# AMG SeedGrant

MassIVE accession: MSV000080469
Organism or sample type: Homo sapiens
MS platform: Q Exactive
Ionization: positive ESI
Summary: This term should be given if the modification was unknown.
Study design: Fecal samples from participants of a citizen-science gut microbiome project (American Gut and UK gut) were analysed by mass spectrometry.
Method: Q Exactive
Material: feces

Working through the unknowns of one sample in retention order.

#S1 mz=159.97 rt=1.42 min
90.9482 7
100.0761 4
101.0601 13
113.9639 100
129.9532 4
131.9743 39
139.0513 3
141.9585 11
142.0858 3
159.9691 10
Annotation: Likely inorganic or metal-containing ion. Confidence 0.80.

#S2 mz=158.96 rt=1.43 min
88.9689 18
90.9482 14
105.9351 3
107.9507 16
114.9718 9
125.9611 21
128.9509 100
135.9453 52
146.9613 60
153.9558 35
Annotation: Likely inorganic or metal-containing ion. Confidence 0.80.

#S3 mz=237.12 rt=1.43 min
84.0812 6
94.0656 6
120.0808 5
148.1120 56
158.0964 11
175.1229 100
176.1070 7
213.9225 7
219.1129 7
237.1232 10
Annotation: Low-mass fragments fit 94.0656 C6H8N+, 84.0812 C5H10N+.

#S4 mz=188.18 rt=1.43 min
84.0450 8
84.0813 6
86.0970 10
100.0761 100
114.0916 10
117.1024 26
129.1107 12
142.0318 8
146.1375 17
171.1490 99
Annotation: No confident match or formula.

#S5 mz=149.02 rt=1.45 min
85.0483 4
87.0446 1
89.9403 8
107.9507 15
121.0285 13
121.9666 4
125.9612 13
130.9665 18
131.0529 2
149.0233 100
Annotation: Likely inorganic or metal-containing ion. Confidence 0.80.

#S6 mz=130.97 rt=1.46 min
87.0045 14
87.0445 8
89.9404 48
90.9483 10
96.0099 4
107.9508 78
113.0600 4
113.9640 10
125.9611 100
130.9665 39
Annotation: Likely inorganic or metal-containing ion. Confidence 0.80.

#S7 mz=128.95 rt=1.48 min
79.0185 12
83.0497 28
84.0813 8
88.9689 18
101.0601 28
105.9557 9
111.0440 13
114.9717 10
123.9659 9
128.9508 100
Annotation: Likely inorganic or metal-containing ion. A better scan would help confirm this. Confidence 0.78.

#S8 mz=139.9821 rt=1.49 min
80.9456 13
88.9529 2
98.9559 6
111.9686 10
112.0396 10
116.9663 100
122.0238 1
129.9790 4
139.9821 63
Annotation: Likely inorganic or metal-containing ion. Confidence 0.80.
